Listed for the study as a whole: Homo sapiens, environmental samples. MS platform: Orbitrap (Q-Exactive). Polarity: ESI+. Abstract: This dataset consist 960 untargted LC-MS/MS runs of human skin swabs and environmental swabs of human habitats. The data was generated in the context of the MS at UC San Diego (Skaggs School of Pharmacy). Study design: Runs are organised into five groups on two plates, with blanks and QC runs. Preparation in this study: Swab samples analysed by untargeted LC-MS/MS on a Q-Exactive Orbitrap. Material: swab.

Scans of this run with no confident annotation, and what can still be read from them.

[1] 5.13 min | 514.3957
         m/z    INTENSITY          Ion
     80.0550            5
     85.1017           17     C6H13+
     87.0446           11    C4H7O2+
     89.0602          100    C4H9O2+
     90.0634            4
    102.0679            6
    117.0912            6   C6H13O2+
    133.0860           54
    134.0892            3
    155.0986            4
    177.1120           22   C8H17O4+
    199.1251            3
    215.2004            3
    221.1381            6  C10H21O5+
    497.3692            4
Result: Tentatively CCCCCCCCCOCCOCCOCCOCCOCCOCCOCCOCCO (C25H52O9, [M+NH4]+). Likely class: Organooxygen compounds.
Candidates for C25H52O9 [M+NH4]+, with the chance of each: 63% CCCCCCCCCOCCOCCOCCOCCOCCOCCOCCOCCO; 37% not listed

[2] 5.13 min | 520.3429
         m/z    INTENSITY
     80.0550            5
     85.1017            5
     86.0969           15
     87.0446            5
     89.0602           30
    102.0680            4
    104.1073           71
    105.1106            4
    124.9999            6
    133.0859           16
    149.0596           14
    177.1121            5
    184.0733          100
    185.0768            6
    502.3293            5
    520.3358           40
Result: By mass alone: 104.1073 C5H14NO+, 89.0602 C4H9O2+, 86.0969 C5H12N+, 85.1017 C6H13+. Formula: undetermined. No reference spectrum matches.

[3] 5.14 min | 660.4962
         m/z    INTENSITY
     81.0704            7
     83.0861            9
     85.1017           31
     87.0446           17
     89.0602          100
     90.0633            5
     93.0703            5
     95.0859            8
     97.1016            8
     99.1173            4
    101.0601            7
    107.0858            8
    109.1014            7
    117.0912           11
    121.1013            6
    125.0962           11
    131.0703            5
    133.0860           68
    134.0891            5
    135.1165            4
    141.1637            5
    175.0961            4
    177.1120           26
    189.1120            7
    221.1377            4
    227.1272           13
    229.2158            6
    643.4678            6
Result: By mass alone: 141.1637 C10H21+, 125.0962 C8H13O+, 121.1013 C9H13+, 117.0912 C6H13O2+, 109.1014 C8H13+, 107.0858 C8H11+, 101.0601 C5H9O2+, 97.1016 C7H13+, 95.0859 C7H11+, 89.0602 C4H9O2+, 87.0446 C4H7O2+, 85.1017 C6H13+, 83.0861 C6H11+, 81.0704 C6H9+. Formula: undetermined. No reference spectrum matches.

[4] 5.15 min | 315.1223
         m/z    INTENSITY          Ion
    105.0338           19     C7H5O+
    149.0596          100 C9H9O2+ loss of C9H10O3
    150.0629           12
    187.1116           17 C13H15O+ loss of C5H4O4
Result: [M+H]+ of C18H18O5; probably Diethylene glycol dibenzoate, O=C(OCCOCCOC(=O)c1ccccc1)c1ccccc1 or a near isomer.
Candidates for C18H18O5 [M+H]+, with the chance of each: 42% Diethylene glycol dibenzoate, O=C(OCCOCCOC(=O)c1ccccc1)c1ccccc1; 58% not listed

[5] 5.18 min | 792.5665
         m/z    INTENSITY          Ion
     85.1017           22     C6H13+
     87.0445           13    C4H7O2+
     89.0602          100    C4H9O2+
     90.0634            4
    117.0912           11   C6H13O2+
    131.0703            5   C6H11O3+
    133.0859           53
    134.0892            3
    141.1636            4
    177.1120           18   C8H17O4+
    185.1898            4
    221.1381            4
    229.2160            7  C14H29O2+
    273.2421            5  C16H33O3+
    792.5674            5 C38H82NO15+ precursor
Result: [M+NH4]+ of C38H78O15; a weak lead is CCCCCCCCCCOCCOCCOCCOCCOCCOCCOCCOCCOCCOCCOCCOCCOCCOCCO or something close to it. Likely class: Organooxygen compounds.
Candidates for C38H78O15 [M+NH4]+, with the chance of each: 69% CCCCCCCCCCOCCOCCOCCOCCOCCOCCOCCOCCOCCOCCOCCOCCOCCOCCO; 31% not listed

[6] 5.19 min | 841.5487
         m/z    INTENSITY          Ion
     89.0601            1    C4H9O2+
    115.0756            7   C6H11O2+
    841.5486          100 C40H82NaO16+ precursor
Result: Likely formula C40H82O16 ([M+Na]+, ion C40H82NaO16+). This ion alone may not settle the call.

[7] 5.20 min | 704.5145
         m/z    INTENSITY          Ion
     85.1017           23     C6H13+
     87.0446           11    C4H7O2+
     89.0602          100    C4H9O2+
     90.0634            4
    117.0912           10   C6H13O2+
    131.0704            3
    133.0860           53
    134.0893            3
    141.1636            4
    177.1120           19   C8H17O4+
    185.1898            4
    221.1383            3
    229.2161            7  C14H29O2+
    273.2420            4  C16H33O3+
    687.4877            4
    704.5151            4 C34H74NO13+ precursor
Result: [M+NH4]+ of C34H70O13; a weak lead is CCCCCCCCCCOCCOCCOCCOCCOCCOCCOCCOCCOCCOCCOCCOCCO or something close to it. Likely class: Organooxygen compounds.
Candidates for C34H70O13 [M+NH4]+, with the chance of each: 54% CCCCCCCCCCOCCOCCOCCOCCOCCOCCOCCOCCOCCOCCOCCOCCO; 46% not listed

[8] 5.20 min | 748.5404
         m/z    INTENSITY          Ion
     85.1017           21     C6H13+
     87.0446           12    C4H7O2+
     89.0602          100    C4H9O2+
     90.0634            4
    117.0912           10   C6H13O2+
    131.0704            4
    133.0860           53
    134.0893            3
    141.1637            4
    177.1120           18   C8H17O4+
    185.1900            4
    221.1383            4  C10H21O5+
    229.2161            8  C14H29O2+
    273.2420            4  C16H33O3+
    748.5397            5 C36H78NO14+ precursor
Result: [M+NH4]+ of C36H74O14; a weak lead is CCCCCCCCCCOCCOCCOCCOCCOCCOCCOCCOCCOCCOCCOCCOCCOCCO or something close to it. Likely class: Organooxygen compounds.
Candidates for C36H74O14 [M+NH4]+, with the chance of each: 58% CCCCCCCCCCOCCOCCOCCOCCOCCOCCOCCOCCOCCOCCOCCOCCOCCO; 42% not listed

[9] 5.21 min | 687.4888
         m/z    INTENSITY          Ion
     85.1017           23     C6H13+
     87.0446           11    C4H7O2+
     89.0602          100    C4H9O2+
     90.0635            4
    117.0913            9   C6H13O2+
    133.0860           45
    141.1636            3
    177.1120           13   C8H17O4+
    229.2161            4
Result: [M+H]+ of C34H70O13; a weak lead is CCCCCCCCCCOCCOCCOCCOCCOCCOCCOCCOCCOCCOCCOCCOCCO or something close to it.
Candidates for C34H70O13 [M+H]+, with the chance of each: 69% CCCCCCCCCCOCCOCCOCCOCCOCCOCCOCCOCCOCCOCCOCCOCCO; 31% not listed

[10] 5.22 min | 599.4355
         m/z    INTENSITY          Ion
     85.1017           23     C6H13+
     87.0446            7    C4H7O2+
     89.0602          100    C4H9O2+
     90.0635            5
    117.0912            7   C6H13O2+
    133.0860           46
    134.0893            3
    141.1637            3
    177.1120           12   C8H17O4+
    229.2160            4
Result: [M+H]+ of C30H62O11; a weak lead is CCCCCCCCCCOCCOCCOCCOCCOCCOCCOCCOCCOCCOCCO or something close to it. Likely class: Organooxygen compounds.
Candidates for C30H62O11 [M+H]+, with the chance of each: 58% CCCCCCCCCCOCCOCCOCCOCCOCCOCCOCCOCCOCCOCCO; 3% CCCCCCC(CCC)OCCOCCOCCOCCOCCOCCOCCOCCOCCOCCO; 39% not listed

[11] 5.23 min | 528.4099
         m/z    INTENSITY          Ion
     83.0861            3
     85.1017           24     C6H13+
     87.0445            5    C4H7O2+
     89.0602          100    C4H9O2+
     90.0635            4
    117.0912            6   C6H13O2+
    133.0859           51
    134.0892            4
    141.1637            4
    177.1120           18   C8H17O4+
    185.1899            4
    221.1382            4
    229.2160            9  C14H29O2+
    273.2421            5  C16H33O3+
    371.2268            5 C16H35O9+ loss of C10H23N
    511.3837           11 C26H55O9+ loss of NH3
    512.3868            4
Result: [M+NH4]+ of C26H54O9; a weak lead is CCCCCCCCCCOCCOCCOCCOCCOCCOCCOCCOCCO or something close to it. Likely class: Organooxygen compounds.
Candidates for C26H54O9 [M+NH4]+, with the chance of each: 57% CCCCCCCCCCOCCOCCOCCOCCOCCOCCOCCOCCO; 43% not listed

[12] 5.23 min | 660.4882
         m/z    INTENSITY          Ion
     83.0861            3
     85.1017           23     C6H13+
     87.0445            9    C4H7O2+
     89.0602          100    C4H9O2+
     90.0634            5
    117.0912           10   C6H13O2+
    133.0859           57
    134.0892            4
    141.1638            4    C10H21+
    177.1120           20   C8H17O4+
    185.1898            4   C12H25O+
    221.1382            4  C10H21O5+
    229.2160            8  C14H29O2+
    273.2419            6  C16H33O3+
    643.4639            6 C32H67O12+ loss of NH3
    660.4907            4 C32H70NO12+ precursor
Result: [M+NH4]+ of C32H66O12; a weak lead is CCCCCCCCCCOCCOCCOCCOCCOCCOCCOCCOCCOCCOCCOCCO or something close to it. Likely class: Organooxygen compounds.
Candidates for C32H66O12 [M+NH4]+, with the chance of each: 58% CCCCCCCCCCOCCOCCOCCOCCOCCOCCOCCOCCOCCOCCOCCO; 42% not listed

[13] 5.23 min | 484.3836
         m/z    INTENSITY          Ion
     85.1017           25     C6H13+
     87.0445            4
     89.0602          100    C4H9O2+
     90.0634            5
    117.0912            5   C6H13O2+
    133.0859           54
    134.0892            4
    141.1637            4
    177.1120           17   C8H17O4+
    185.1898            4   C12H25O+
    221.1382            3
    229.2159            9  C14H29O2+
    273.2420            5
    327.2008            9 C14H31O8+ loss of C10H23N
    467.3574           17 C24H51O8+ loss of NH3
    468.3609            5
Result: [M+NH4]+ of C24H50O8; a weak lead is CCCCCCCCCCOCCOCCOCCOCCOCCOCCOCCO or something close to it. Likely class: Organooxygen compounds.
Candidates for C24H50O8 [M+NH4]+, with the chance of each: 51% CCCCCCCCCCOCCOCCOCCOCCOCCOCCOCCO; 49% not listed

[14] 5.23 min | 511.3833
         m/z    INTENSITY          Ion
     83.0861            3
     85.1017           24     C6H13+
     87.0445            5    C4H7O2+
     89.0602          100    C4H9O2+
     90.0635            5
    117.0912            5   C6H13O2+
    133.0860           44
    177.1120           12   C8H17O4+
    229.2160            3
Result: [M+H]+ of C26H54O9; a weak lead is CCCCCCCCCCOCCOCCOCCOCCOCCOCCOCCOCCO or something close to it. Likely class: Organooxygen compounds.
Candidates for C26H54O9 [M+H]+, with the chance of each: 61% CCCCCCCCCCOCCOCCOCCOCCOCCOCCOCCOCCO; 39% not listed

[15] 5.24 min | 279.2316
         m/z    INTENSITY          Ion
     79.0548            6      C6H7+
     81.0704           92 C6H9+ loss of C12H22O2
     82.0738            7
     83.0861            6 C6H11+ loss of C12H20O2
     93.0703           10 C7H9+ loss of C11H22O2
     95.0859          100 C7H11+ loss of C11H20O2
     96.0892            9
    107.0858            9 C8H11+ loss of C10H20O2
    109.1015           41 C8H13+ loss of C10H18O2
    121.1013           10 C9H13+ loss of C9H18O2
    123.1169           26 C9H15+ loss of C9H16O2
    131.0855            6 C10H11+ loss of C8H20O2
    135.1168            9 C10H15+ loss of C8H16O2
    137.1324           20 C10H17+ loss of C8H14O2
    149.1325            7 C11H17+ loss of C7H14O2
    151.1480            7 C11H19+ loss of C7H12O2
    159.1167            6
    167.0854            6
    173.1324           11
    187.1480            5
    195.0803            7
    195.1378            6 C12H19O2+ loss of C6H12
    209.1534            7 C13H21O2+ loss of C5H10
    223.0752           12
    223.1691            5 C14H23O2+ loss of C4H8
    251.0699            9
    261.2209            5 C18H29O+ loss of H2O
    279.2315           38 C18H31O2+ precursor
Result: Probably FA 18:3, C18H30O2, as [M+H]+.

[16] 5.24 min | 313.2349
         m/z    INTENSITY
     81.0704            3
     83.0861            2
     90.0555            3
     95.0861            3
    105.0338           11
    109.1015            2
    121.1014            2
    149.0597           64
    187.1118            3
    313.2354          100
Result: Ion formula C16H34NaO4+; adduct and structure open. This ion alone may not settle the call.

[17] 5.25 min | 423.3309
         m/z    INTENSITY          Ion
     85.1017           24     C6H13+
     89.0602          100    C4H9O2+
     90.0635            5
    133.0860           39
    134.0893            3
    177.1120           10   C8H17O4+
    283.1747            4 C12H27O7+ loss of C10H20
Result: [M+H]+ of C22H46O7; a weak lead is CCCCCCCCCCOCCOCCOCCOCCOCCOCCO or something close to it. Likely class: Organooxygen compounds.
Candidates for C22H46O7 [M+H]+, with the chance of each: 63% CCCCCCCCCCOCCOCCOCCOCCOCCOCCO; 5% CCCCCC(CCC)COCCOCCOCCOCCOCCOCCO; 32% not listed

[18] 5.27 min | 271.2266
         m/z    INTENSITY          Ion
     81.0704           22 C6H9+ loss of C10H22O3
     83.0861           20 C6H11+ loss of C10H20O3
     85.0653           13 C5H9O+ loss of C11H22O2
     85.1016            8 C6H13+ loss of C10H18O3
     90.0554          100
     93.0702            6 C7H9+ loss of C9H22O3
     95.0859           29 C7H11+ loss of C9H20O3
     97.1016           21 C7H13+ loss of C9H18O3
     99.0808           12 C6H11O+ loss of C10H20O2
    107.0858            6 C8H11+ loss of C8H20O3
    109.1014           20 C8H13+ loss of C8H18O3
    111.1171           12 C8H15+ loss of C8H16O3
    113.0963            4 C7H13O+ loss of C9H18O2
    119.0857            6 C9H11+ loss of C7H20O3
    121.1013            9 C9H13+ loss of C7H18O3
    123.1169           12 C9H15+ loss of C7H16O3
    133.1012            8
    135.1168           10 C10H15+ loss of C6H16O3
    137.1324            6 C10H17+ loss of C6H14O3
    147.1168            9 C11H15+ loss of C5H16O3
    151.1480            4 C11H19+ loss of C5H12O3
    158.1901            5
    161.1323            7
    207.2108            6 C15H27+ loss of CH2O2 + H2O
    217.1948           15 C16H25+ loss of 3 H2O
    225.2212            6 C15H29O+ loss of CH2O2
    235.2054            9 C16H27O+ loss of 2 H2O
    271.2270           32 C16H31O3+ precursor
Result: Likely formula C16H30O3 ([M+H]+, ion C16H31O3+).

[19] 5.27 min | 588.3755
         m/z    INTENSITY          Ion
     81.0705           16      C6H9+
     83.0861           16     C6H11+
     85.1017           26     C6H13+
     87.0446           19    C4H7O2+
     89.0602           94    C4H9O2+
     93.0704           13      C7H9+
     95.0860           16     C7H11+
     97.1016           38     C7H13+
    103.0394           12    C4H7O3+
    107.0858           16     C8H11+
    109.1015           81     C8H13+
    119.0856           13     C9H11+
    124.9999           37
    125.0962           51    C8H13O+
    133.0860           56
    155.1080           11
    169.0258           13
    173.1174           31   C9H17O3+
    177.1121           17   C8H17O4+
    189.1120           56   C9H17O4+
    227.1275          100  C12H19O4+
    228.1310           14
    381.2273           27  C21H33O6+
    383.2426           40  C21H35O6+
    399.2374           79 C21H35O7+ loss of C9H19NO3
    400.2407           25
    553.3364           31 C30H49O9+ loss of H2O + NH3
    554.3405           16
Result: Tentative composition C30H54NO10+.
